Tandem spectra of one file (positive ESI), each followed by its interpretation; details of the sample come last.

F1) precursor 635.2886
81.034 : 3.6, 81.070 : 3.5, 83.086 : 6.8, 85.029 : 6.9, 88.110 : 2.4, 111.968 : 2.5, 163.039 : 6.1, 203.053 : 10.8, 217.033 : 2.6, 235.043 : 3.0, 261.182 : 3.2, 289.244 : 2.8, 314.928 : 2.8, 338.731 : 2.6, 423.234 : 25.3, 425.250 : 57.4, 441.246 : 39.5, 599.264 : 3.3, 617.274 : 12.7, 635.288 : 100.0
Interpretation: Ion formula probably C27H48NaO15+. This ion alone may not settle the call. Confidence 0.63. It comes off at 3.3 min.
Peaks: 635.288 precursor; 441.246 C21H38NaO8+; 425.250 C21H38NaO7+; 261.182 C15H26NaO2+; 235.043 C6H12NaO8+; 203.053 C6H12NaO6+; 163.039 C9H7O3+; 85.029 C4H5O2+; 83.086 C6H11+; 81.070 C6H9+; 81.034 C5H5O+

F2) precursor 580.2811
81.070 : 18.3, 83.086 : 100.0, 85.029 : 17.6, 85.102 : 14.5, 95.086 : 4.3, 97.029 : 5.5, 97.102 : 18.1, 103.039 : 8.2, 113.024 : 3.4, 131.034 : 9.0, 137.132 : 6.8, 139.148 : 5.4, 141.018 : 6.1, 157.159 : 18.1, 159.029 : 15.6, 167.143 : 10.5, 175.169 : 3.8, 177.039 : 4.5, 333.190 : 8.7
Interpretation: Ion formula probably C22H46NO16+. Confidence 0.50. It comes off at 3.2 min.
Peaks: 177.039 C6H9O6+; 167.143 C11H19O+; 159.029 C6H7O5+; 157.159 C10H21O+; 141.018 C6H5O4+; 139.148 C10H19+; 137.132 C10H17+; 131.034 C5H7O4+; 103.039 C4H7O3+; 97.102 C7H13+; 97.029 C5H5O2+; 95.086 C7H11+; 85.102 C6H13+; 85.029 C4H5O2+; 83.086 C6H11+; 81.070 C6H9+

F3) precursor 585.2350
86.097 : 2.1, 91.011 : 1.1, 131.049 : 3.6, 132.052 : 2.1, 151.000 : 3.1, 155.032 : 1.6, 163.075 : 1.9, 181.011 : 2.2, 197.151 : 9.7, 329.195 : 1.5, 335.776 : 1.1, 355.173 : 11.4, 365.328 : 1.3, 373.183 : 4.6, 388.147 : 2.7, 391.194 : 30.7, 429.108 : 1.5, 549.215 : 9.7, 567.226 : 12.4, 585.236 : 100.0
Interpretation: Ion formula probably C22H42NaO16+. This ion alone may not settle the call. Confidence 0.57. It comes off at 3.2 min.
Peaks: 585.236 precursor; 567.226 C22H40NaO15+; 391.194 C16H32NaO9+; 373.183 C16H30NaO8+; 355.173 C16H28NaO7+; 197.151 C10H22NaO2+; 163.075 C10H11O2+; 155.032 C5H8NaO4+; 131.049 C9H7O+

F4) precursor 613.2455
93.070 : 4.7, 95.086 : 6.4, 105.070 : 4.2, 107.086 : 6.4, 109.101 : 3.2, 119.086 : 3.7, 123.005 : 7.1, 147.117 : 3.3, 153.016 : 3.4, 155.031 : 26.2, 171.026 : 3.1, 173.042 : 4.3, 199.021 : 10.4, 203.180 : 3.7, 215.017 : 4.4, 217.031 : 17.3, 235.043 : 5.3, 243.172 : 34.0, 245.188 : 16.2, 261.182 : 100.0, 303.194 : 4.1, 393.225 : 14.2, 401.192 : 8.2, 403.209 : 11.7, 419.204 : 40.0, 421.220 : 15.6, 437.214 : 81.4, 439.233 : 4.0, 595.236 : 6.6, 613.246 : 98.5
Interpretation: Ion C27H42NaO14+, likely [M+Na]+ of C27H42O14; structure open. Confidence 0.77. It comes off at 3.6 min.
Peaks: 613.246 precursor; 595.236 C27H40NaO13+; 437.214 C21H34NaO8+; 421.220 C21H34NaO7+; 419.204 C21H32NaO7+; 403.209 C21H32NaO6+; 393.225 C20H34NaO6+; 303.194 C17H28NaO3+; 261.182 C15H26NaO2+; 245.188 C15H26NaO+; 243.172 C15H24NaO+; 235.043 C6H12NaO8+; 217.031 C6H10NaO7+; 215.017 C6H8NaO7+; 199.021 C6H8NaO6+; 173.042 C5H10NaO5+; 155.031 C5H8NaO4+; 123.005 C4H4NaO3+; 107.086 C8H11+; 105.070 C8H9+; 95.086 C7H11+; 93.070 C7H9+

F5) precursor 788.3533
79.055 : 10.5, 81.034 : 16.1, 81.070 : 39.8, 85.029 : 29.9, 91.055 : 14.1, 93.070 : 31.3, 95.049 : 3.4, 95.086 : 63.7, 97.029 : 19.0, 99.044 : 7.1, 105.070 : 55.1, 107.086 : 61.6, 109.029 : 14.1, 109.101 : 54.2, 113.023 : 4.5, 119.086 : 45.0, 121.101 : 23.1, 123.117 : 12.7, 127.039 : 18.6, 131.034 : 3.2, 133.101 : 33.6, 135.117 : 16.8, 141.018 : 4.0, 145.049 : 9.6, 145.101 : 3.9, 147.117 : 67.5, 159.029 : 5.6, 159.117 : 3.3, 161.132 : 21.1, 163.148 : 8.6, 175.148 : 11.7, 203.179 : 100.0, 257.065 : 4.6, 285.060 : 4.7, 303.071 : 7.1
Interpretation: By mass alone: 163.148 C12H19+, 161.132 C12H17+, 159.029 C6H7O5+, 147.117 C11H15+, 145.049 C6H9O4+, 135.117 C10H15+, 133.101 C10H13+, 127.039 C6H7O3+, 123.117 C9H15+, 121.101 C9H13+, 119.086 C9H11+, 109.101 C8H13+, 109.029 C6H5O2+, 107.086 C8H11+, 105.070 C8H9+, 99.044 C5H7O2+, 97.029 C5H5O2+, 95.086 C7H11+, 93.070 C7H9+, 91.055 C7H7+, 85.029 C4H5O2+, 81.070 C6H9+, 81.034 C5H5O+, 79.055 C6H7+. No formula scored well. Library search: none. It comes off at 3.5 min.

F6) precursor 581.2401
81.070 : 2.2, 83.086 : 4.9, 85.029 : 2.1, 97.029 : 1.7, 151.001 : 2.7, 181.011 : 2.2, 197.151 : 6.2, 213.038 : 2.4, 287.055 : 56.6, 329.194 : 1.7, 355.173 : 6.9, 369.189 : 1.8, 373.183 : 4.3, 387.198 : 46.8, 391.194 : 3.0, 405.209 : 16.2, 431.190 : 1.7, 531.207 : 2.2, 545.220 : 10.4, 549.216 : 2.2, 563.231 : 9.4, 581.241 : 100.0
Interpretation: Ion C23H42NaO15+, likely [M+Na]+ of C23H42O15; structure open. This ion alone may not settle the call. Confidence 0.71. It comes off at 3.3 min.
Peaks: 581.241 precursor; 563.231 C23H40NaO14+; 405.209 C17H34NaO9+; 391.194 C16H32NaO9+; 387.198 C17H32NaO8+; 373.183 C16H30NaO8+; 355.173 C16H28NaO7+; 287.055 C15H11O6+; 213.038 C7H10NaO6+; 197.151 C10H22NaO2+; 151.001 C5H4NaO4+; 83.086 C6H11+

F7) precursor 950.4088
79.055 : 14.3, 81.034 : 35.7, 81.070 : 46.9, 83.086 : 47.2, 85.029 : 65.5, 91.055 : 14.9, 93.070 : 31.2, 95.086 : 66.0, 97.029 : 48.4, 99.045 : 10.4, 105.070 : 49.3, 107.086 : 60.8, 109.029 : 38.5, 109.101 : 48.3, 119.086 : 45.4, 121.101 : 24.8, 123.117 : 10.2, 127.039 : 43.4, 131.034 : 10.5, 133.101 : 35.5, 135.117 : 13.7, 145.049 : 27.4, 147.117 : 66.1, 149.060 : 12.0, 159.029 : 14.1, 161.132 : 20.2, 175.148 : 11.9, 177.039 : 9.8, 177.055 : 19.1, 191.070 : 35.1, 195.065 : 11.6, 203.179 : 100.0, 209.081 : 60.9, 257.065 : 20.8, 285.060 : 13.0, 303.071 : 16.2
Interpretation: By mass alone: 161.132 C12H17+, 159.029 C6H7O5+, 147.117 C11H15+, 145.049 C6H9O4+, 135.117 C10H15+, 133.101 C10H13+, 131.034 C5H7O4+, 127.039 C6H7O3+, 123.117 C9H15+, 121.101 C9H13+, 119.086 C9H11+, 109.101 C8H13+, 109.029 C6H5O2+, 107.086 C8H11+, 105.070 C8H9+, 99.045 C5H7O2+, 97.029 C5H5O2+, 95.086 C7H11+, 93.070 C7H9+, 91.055 C7H7+, 85.029 C4H5O2+, 83.086 C6H11+, 81.070 C6H9+, 79.055 C6H7+. No formula scored well. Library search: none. It comes off at 3.5 min.

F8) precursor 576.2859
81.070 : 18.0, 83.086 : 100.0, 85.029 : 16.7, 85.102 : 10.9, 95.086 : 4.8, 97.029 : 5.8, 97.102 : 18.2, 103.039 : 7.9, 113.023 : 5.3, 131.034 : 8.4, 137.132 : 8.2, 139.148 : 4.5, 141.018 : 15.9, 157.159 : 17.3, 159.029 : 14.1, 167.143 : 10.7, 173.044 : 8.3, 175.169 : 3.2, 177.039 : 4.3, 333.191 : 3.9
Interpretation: Ion C23H46NO15+, likely [M+NH4]+ of C23H42O15; structure open. Confidence 0.77. It comes off at 3.3 min.
Peaks: 177.039 C6H9O6+; 173.044 C7H9O5+; 167.143 C11H19O+; 159.029 C6H7O5+; 157.159 C10H21O+; 141.018 C6H5O4+; 139.148 C10H19+; 137.132 C10H17+; 131.034 C5H7O4+; 113.023 C5H5O3+; 103.039 C4H7O3+; 97.102 C7H13+; 97.029 C5H5O2+; 95.086 C7H11+; 85.102 C6H13+; 85.029 C4H5O2+; 83.086 C6H11+; 81.070 C6H9+

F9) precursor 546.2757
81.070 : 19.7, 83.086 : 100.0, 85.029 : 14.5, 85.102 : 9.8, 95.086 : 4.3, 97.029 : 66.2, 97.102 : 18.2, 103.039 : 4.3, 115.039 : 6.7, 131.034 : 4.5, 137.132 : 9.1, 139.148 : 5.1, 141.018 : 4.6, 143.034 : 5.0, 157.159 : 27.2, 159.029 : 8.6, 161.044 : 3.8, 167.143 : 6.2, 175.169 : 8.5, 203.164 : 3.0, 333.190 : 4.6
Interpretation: Ion C22H44NO14+, likely [M+NH4]+ of C22H40O14; structure open. This scan alone may not settle the call. Confidence 0.79. It comes off at 3.3 min.
Peaks: 333.190 C16H29O7+; 175.169 C10H23O2+; 167.143 C11H19O+; 159.029 C6H7O5+; 157.159 C10H21O+; 143.034 C6H7O4+; 141.018 C6H5O4+; 139.148 C10H19+; 137.132 C10H17+; 131.034 C5H7O4+; 115.039 C5H7O3+; 103.039 C4H7O3+; 97.102 C7H13+; 97.029 C5H5O2+; 95.086 C7H11+; 85.102 C6H13+; 85.029 C4H5O2+; 83.086 C6H11+; 81.070 C6H9+

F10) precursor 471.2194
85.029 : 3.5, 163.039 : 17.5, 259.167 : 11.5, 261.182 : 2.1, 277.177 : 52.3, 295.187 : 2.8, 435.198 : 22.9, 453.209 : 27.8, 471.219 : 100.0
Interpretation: Ion C21H36NaO10+, likely [M+Na]+ of C21H36O10; structure open. Confidence 0.88. It comes off at 3.5 min.
Peaks: 471.219 precursor; 453.209 C21H34NaO9+; 295.187 C15H28NaO4+; 277.177 C15H26NaO3+; 261.182 C15H26NaO2+; 259.167 C15H24NaO2+; 163.039 C9H7O3+; 85.029 C4H5O2+

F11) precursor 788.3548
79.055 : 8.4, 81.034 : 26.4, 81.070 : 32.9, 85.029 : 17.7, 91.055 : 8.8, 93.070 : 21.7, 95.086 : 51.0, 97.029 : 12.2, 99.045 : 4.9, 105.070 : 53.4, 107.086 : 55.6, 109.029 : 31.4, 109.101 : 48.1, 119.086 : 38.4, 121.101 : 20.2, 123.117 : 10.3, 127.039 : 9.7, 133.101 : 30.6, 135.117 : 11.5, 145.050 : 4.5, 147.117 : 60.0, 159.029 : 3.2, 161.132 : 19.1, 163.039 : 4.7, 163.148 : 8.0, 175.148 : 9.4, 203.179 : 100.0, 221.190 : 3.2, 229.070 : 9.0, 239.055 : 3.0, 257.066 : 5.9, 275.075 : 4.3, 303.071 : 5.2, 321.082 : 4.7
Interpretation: By mass alone: 163.148 C12H19+, 161.132 C12H17+, 147.117 C11H15+, 135.117 C10H15+, 133.101 C10H13+, 127.039 C6H7O3+, 123.117 C9H15+, 121.101 C9H13+, 119.086 C9H11+, 109.101 C8H13+, 109.029 C6H5O2+, 107.086 C8H11+, 105.070 C8H9+, 97.029 C5H5O2+, 95.086 C7H11+, 93.070 C7H9+, 91.055 C7H7+, 85.029 C4H5O2+, 81.070 C6H9+. No formula scored well. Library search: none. It comes off at 3.4 min.

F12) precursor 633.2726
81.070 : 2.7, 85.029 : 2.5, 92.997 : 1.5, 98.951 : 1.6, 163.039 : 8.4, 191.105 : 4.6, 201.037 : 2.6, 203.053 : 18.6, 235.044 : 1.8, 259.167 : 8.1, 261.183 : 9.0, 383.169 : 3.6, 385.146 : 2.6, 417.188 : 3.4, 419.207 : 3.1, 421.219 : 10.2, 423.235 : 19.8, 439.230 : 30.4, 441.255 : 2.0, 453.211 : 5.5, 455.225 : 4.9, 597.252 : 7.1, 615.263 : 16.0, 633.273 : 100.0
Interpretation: Ion C27H46NaO15+, likely [M+Na]+ of C27H46O15; structure open. This scan alone may not settle the call. Confidence 0.89. It comes off at 3.3 min.
Peaks: 633.273 precursor; 615.263 C27H44NaO14+; 455.225 C21H36NaO9+; 453.211 C21H34NaO9+; 439.230 C21H36NaO8+; 423.235 C21H36NaO7+; 421.219 C21H34NaO7+; 385.146 C16H26NaO9+; 383.169 C17H28NaO8+; 261.183 C15H26NaO2+; 259.167 C15H24NaO2+; 203.053 C6H12NaO6+; 201.037 C6H10NaO6+; 191.105 C10H16NaO2+; 163.039 C9H7O3+; 85.029 C4H5O2+; 81.070 C6H9+

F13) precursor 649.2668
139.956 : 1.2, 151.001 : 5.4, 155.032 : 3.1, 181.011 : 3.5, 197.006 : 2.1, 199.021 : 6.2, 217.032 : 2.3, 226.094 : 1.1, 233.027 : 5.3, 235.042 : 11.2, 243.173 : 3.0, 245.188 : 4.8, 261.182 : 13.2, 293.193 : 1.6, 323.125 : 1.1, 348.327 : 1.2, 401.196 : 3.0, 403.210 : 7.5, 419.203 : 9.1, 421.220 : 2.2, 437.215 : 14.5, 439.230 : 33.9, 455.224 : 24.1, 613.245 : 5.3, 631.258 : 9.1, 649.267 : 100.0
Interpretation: Ion C27H46NaO16+, likely [M+Na]+ of C27H46O16; structure open. Confidence 0.71. It comes off at 3.6 min.
Peaks: 649.267 precursor; 631.258 C27H44NaO15+; 455.224 C21H36NaO9+; 439.230 C21H36NaO8+; 437.215 C21H34NaO8+; 421.220 C21H34NaO7+; 403.210 C21H32NaO6+; 261.182 C15H26NaO2+; 245.188 C15H26NaO+; 243.173 C15H24NaO+; 235.042 C6H12NaO8+; 233.027 C6H10NaO8+; 217.032 C6H10NaO7+; 199.021 C6H8NaO6+; 197.006 C6H6NaO6+; 181.011 C6H6NaO5+; 155.032 C5H8NaO4+; 151.001 C5H4NaO4+

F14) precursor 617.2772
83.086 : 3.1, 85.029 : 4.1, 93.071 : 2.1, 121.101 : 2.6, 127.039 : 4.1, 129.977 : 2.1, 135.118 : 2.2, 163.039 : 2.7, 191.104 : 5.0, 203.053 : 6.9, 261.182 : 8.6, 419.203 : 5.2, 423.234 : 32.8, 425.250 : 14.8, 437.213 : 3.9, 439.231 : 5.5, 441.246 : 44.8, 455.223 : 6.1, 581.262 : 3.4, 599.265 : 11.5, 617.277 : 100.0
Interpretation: Ion C27H46NaO14+, likely [M+Na]+ of C27H46O14; structure open. This scan alone may not settle the call. Confidence 0.91. It comes off at 3.5 min.
Peaks: 617.277 precursor; 441.246 C21H38NaO8+; 439.231 C21H36NaO8+; 261.182 C15H26NaO2+; 203.053 C6H12NaO6+; 191.104 C10H16NaO2+; 163.039 C9H7O3+; 135.118 C10H15+; 127.039 C6H7O3+; 121.101 C9H13+; 93.071 C7H9+; 85.029 C4H5O2+; 83.086 C6H11+

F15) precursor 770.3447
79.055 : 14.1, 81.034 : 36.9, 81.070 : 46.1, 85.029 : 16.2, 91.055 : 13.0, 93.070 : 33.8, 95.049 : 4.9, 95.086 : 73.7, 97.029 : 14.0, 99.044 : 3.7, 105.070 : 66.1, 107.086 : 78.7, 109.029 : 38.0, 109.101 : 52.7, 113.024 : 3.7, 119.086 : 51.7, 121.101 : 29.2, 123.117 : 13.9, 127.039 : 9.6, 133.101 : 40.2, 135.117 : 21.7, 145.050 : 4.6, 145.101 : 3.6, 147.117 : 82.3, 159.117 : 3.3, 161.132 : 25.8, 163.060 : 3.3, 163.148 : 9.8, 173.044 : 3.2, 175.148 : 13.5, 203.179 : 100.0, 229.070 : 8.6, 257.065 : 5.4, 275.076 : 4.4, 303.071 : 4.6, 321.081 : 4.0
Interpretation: By mass alone: 163.148 C12H19+, 161.132 C12H17+, 147.117 C11H15+, 135.117 C10H15+, 133.101 C10H13+, 127.039 C6H7O3+, 123.117 C9H15+, 121.101 C9H13+, 119.086 C9H11+, 109.101 C8H13+, 109.029 C6H5O2+, 107.086 C8H11+, 105.070 C8H9+, 97.029 C5H5O2+, 95.086 C7H11+, 93.070 C7H9+, 91.055 C7H7+, 85.029 C4H5O2+, 81.070 C6H9+, 81.034 C5H5O+. No formula scored well. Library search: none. It comes off at 3.5 min.

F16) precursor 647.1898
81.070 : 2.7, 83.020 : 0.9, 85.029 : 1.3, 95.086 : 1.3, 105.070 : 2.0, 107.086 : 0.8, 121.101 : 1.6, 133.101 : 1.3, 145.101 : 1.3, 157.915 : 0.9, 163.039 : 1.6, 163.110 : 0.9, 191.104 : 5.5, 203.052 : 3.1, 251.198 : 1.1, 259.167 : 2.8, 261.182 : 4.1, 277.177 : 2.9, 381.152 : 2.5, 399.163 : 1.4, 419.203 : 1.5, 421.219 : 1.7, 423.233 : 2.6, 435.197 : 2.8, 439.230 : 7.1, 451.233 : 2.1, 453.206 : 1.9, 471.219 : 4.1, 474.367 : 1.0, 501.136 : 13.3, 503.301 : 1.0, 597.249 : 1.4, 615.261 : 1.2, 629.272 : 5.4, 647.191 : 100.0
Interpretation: By mass alone: 145.101 C11H13+, 133.101 C10H13+, 121.101 C9H13+, 107.086 C8H11+, 105.070 C8H9+, 95.086 C7H11+, 81.070 C6H9+. No formula scored well. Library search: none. It comes off at 3.3 min.

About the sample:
Organism: Stachytarpheta cayennensis
MS platform: Q Exactive
Sample metadata: method: C18 reverse phase, positive mode, Q Exactive; extract: methanol-water (4:1); material: plant; latitude and longitude as deposited: 21.59 N, 157.96 W
Dataset: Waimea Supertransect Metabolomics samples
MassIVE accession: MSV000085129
